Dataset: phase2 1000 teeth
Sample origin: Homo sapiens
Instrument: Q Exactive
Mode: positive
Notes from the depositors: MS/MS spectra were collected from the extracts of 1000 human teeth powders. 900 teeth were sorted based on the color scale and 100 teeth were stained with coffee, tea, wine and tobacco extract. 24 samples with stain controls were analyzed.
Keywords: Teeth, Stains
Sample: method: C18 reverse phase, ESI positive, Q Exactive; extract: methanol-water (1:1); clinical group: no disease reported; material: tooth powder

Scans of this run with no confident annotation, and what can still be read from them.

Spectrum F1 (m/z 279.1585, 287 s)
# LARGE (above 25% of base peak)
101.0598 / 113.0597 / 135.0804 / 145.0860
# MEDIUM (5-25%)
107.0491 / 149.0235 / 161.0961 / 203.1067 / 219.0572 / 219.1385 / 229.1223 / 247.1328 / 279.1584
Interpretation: Best ion formula, uncertain: C16H23O4+. Confidence 0.53.
Fragment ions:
- 279.1584 C16H23O4+ precursor
- 247.1328 C15H19O3+ (CH4O lost)
- 229.1223 C15H17O2+ (CH6O2 lost)
- 219.1385 C14H19O2+ (C2H4O2 lost)
- 203.1067 C13H15O2+ (C3H8O2 lost)
- 161.0961 C11H13O+
- 149.0235 C8H5O3+
- 145.0860 C7H13O3+
- 135.0804 C9H11O+
- 113.0597 C6H9O2+
- 107.0491 C7H7O+
- 101.0598 C5H9O2+

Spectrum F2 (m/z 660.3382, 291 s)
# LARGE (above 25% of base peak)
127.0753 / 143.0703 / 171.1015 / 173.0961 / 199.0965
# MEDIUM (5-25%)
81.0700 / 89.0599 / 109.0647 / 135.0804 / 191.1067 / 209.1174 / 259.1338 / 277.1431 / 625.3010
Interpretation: Candidate ion formulas, none certain: C35H50NO11+ (score 0.53, explains 100%). The first would be C35H46O11 as [M+NH4]+. If C35H50NO11+: main product ions: 625.3010 C35H45O10+, 277.1431 C16H21O4+, 259.1338 C16H19O3+, 209.1174 C12H17O3+, 199.0965 C10H15O4+, 191.1067 C12H15O2+, 173.0961 C12H13O+, 171.1015 C9H15O3+, 143.0703 C7H11O3+, 135.0804 C9H11O+, 127.0753 C7H11O2+, 109.0647 C7H9O+, 89.0599 C4H9O2+, 81.0700 C6H9+. Losses from the precursor: H2O + NH3 to 625.3010.

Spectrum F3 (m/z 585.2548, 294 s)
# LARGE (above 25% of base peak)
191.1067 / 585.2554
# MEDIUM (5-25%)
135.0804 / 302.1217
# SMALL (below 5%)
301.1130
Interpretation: Candidate ion formulas, none certain: C28H41O13+ (score 0.77, explains 100%). The first would be C28H40O13 as [M+H]+. If C28H41O13+: fragment formulas: 301.1130 C10H21O10+, 191.1067 C12H15O2+, 135.0804 C9H11O+.

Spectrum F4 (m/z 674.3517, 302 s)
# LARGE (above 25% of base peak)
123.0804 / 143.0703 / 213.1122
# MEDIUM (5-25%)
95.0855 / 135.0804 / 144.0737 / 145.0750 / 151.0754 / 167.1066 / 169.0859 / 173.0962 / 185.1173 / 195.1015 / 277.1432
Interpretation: Ion C36H52NO11+, likely [M+NH4]+ of C36H48O11; structure open. A better scan would help confirm this. Confidence 0.76.
Fragment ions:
- 277.1432 C16H21O4+
- 213.1122 C11H17O4+
- 195.1015 C11H15O3+
- 185.1173 C10H17O3+
- 173.0962 C12H13O+
- 169.0859 C9H13O3+
- 167.1066 C10H15O2+
- 151.0754 C9H11O2+
- 143.0703 C7H11O3+
- 135.0804 C9H11O+
- 123.0804 C8H11O+
- 95.0855 C7H11+

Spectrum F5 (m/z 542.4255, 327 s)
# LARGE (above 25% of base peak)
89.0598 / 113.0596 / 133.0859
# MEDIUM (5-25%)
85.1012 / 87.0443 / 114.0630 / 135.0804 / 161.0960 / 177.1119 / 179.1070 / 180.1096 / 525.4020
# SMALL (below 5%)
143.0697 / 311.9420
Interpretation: Best ion formula, uncertain: C27H60NO9+. Confidence 0.59.
Ranked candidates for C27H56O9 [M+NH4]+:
- CCCCCCCCCCCOCCOCCOCCOCCOCCOCCOCCOCCO, p=14%
- something else, p=86%
Fragment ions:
- 525.4020 C27H57O9+ (NH3 lost)
- 179.1070 C11H15O2+
- 177.1119 C8H17O4+
- 161.0960 C11H13O+
- 143.0697 C7H11O3+
- 135.0804 C9H11O+
- 133.0859 C6H13O3+
- 113.0596 C6H9O2+
- 89.0598 C4H9O2+
- 87.0443 C4H7O2+
- 85.1012 C6H13+

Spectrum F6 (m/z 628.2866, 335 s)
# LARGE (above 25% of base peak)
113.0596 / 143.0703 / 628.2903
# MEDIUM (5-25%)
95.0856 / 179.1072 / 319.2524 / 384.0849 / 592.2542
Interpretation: By mass alone: 143.0703 C7H11O3+, 95.0856 C7H11+.

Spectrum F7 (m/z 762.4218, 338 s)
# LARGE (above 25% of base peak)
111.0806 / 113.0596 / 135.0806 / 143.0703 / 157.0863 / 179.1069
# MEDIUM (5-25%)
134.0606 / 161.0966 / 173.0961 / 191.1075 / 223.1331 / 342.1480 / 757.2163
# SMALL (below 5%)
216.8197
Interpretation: By mass alone: 157.0863 C8H13O3+, 143.0703 C7H11O3+, 135.0806 C9H11O+, 111.0806 C7H11O+.

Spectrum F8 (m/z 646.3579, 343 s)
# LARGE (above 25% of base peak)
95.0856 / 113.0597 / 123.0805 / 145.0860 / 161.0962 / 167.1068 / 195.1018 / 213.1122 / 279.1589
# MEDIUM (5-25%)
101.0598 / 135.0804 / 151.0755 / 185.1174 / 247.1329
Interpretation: Best ion formula, uncertain: C35H52NO10+. Confidence 0.58.
Fragment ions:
- 279.1589 C16H23O4+
- 247.1329 C15H19O3+
- 213.1122 C11H17O4+
- 195.1018 C11H15O3+
- 185.1174 C10H17O3+
- 167.1068 C10H15O2+
- 161.0962 C11H13O+
- 151.0755 C9H11O2+
- 145.0860 C7H13O3+
- 135.0804 C9H11O+
- 123.0805 C8H11O+
- 113.0597 C6H9O2+
- 101.0598 C5H9O2+
- 95.0856 C7H11+

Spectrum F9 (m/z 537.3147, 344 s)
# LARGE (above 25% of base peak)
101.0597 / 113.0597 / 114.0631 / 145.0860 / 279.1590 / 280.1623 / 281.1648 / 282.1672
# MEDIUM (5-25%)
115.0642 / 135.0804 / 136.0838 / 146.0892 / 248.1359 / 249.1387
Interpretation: By mass alone: 145.0860 C7H13O3+, 113.0597 C6H9O2+, 101.0597 C5H9O2+.

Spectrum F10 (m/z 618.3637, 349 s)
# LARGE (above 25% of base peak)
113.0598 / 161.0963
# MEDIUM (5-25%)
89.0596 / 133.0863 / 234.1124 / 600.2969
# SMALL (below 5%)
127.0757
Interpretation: Candidate ion formulas, none certain: C34H52NO9+ (score 0.50, explains 89%). If C34H52NO9+: fragments: 234.1124 C13H16NO3+, 161.0963 C11H13O+, 127.0757 C7H11O2+, 113.0598 C6H9O2+.

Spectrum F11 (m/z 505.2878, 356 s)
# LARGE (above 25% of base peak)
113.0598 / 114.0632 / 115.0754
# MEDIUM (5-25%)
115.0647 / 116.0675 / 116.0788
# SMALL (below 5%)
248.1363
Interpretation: By mass alone: 115.0754 C6H11O2+, 113.0598 C6H9O2+.

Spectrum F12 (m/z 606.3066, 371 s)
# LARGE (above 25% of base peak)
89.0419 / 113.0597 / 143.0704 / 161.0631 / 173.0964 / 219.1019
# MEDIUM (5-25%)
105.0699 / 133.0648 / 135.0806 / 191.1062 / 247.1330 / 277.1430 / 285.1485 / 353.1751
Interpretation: Best ion formula, uncertain: C35H44NO8+. Confidence 0.58.
Fragment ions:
- 353.1751 C22H25O4+
- 285.1485 C18H21O3+
- 277.1430 C16H21O4+
- 247.1330 C15H19O3+
- 219.1019 C13H15O3+
- 191.1062 C12H15O2+
- 173.0964 C12H13O+
- 143.0704 C7H11O3+
- 135.0806 C9H11O+
- 133.0648 C9H9O+
- 113.0597 C6H9O2+
- 105.0699 C8H9+

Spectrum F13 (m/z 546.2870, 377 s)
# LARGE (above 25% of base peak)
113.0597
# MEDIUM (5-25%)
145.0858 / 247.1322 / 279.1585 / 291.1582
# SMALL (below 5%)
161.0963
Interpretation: Candidate ion formulas, none certain: C24H45NNaO11+ (score 0.18, explains 100%). By mass alone: 113.0597 C6H9O2+.

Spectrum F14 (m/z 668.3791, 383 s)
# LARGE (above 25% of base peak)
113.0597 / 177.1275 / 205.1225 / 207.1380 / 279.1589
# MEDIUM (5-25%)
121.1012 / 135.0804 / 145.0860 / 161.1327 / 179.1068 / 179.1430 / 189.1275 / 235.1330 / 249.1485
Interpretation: Candidate ion formulas, none certain: C38H54NO9+ (score 0.51, explains 100%). The first would be C38H53NO9 as [M+H]+. If C38H54NO9+: main product ions: 279.1589 C16H23O4+, 249.1485 C15H21O3+, 235.1330 C14H19O3+, 207.1380 C13H19O2+, 205.1225 C13H17O2+, 189.1275 C13H17O+, 179.1430 C12H19O+, 179.1068 C11H15O2+, 177.1275 C12H17O+, 161.1327 C12H17+, 145.0860 C7H13O3+, 135.0804 C9H11O+, 121.1012 C9H13+, 113.0597 C6H9O2+.

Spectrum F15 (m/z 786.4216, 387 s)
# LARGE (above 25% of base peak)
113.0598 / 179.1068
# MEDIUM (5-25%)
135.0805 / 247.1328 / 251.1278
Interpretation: By mass alone: 135.0805 C9H11O+, 113.0598 C6H9O2+.

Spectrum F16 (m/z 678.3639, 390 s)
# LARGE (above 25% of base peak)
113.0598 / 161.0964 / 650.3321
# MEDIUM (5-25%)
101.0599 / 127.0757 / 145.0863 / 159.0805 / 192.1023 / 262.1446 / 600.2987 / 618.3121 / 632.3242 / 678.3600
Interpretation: Ion C40H48N5O5+, likely [M+H]+ of C40H47N5O5; structure open. Confidence 0.70.
Fragment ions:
- 678.3600 C40H48N5O5+ precursor
- 650.3321 C38H44N5O5+ (C2H4 lost)
- 632.3242 C38H42N5O4+ (C2H6O lost)
- 618.3121 C39H42N2O5+•
- 600.2987 C37H38N5O3+ (C3H10O2 lost)
- 262.1446 C15H20NO3+
- 192.1023 C11H14NO2+
- 161.0964 C11H13O+
- 159.0805 C11H11O+
- 145.0863 C7H13O3+
- 127.0757 C7H11O2+
- 113.0598 C6H9O2+
- 101.0599 C5H9O2+

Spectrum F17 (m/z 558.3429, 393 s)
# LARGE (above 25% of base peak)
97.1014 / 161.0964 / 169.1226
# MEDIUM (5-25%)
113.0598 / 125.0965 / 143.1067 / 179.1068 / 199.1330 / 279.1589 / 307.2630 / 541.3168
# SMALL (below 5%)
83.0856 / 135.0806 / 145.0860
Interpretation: Candidate ion formulas, none certain: C32H48NO7+ (score 0.85, explains 100%). If C32H48NO7+: main product ions: 541.3168 C32H45O7+, 307.2630 C20H35O2+, 279.1589 C16H23O4+, 199.1330 C11H19O3+, 179.1068 C11H15O2+, 169.1226 C10H17O2+, 161.0964 C11H13O+, 145.0860 C7H13O3+, 143.1067 C8H15O2+, 135.0806 C9H11O+, 125.0965 C8H13O+, 113.0598 C6H9O2+, 97.1014 C7H13+, 83.0856 C6H11+. Losses from the precursor: NH3 to 541.3168.

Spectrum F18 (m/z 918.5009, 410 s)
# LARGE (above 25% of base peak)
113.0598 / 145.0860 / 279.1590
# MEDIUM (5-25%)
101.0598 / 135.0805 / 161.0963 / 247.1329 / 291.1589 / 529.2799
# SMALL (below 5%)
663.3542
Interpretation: By mass alone: 145.0860 C7H13O3+, 135.0805 C9H11O+, 113.0598 C6H9O2+, 101.0598 C5H9O2+.
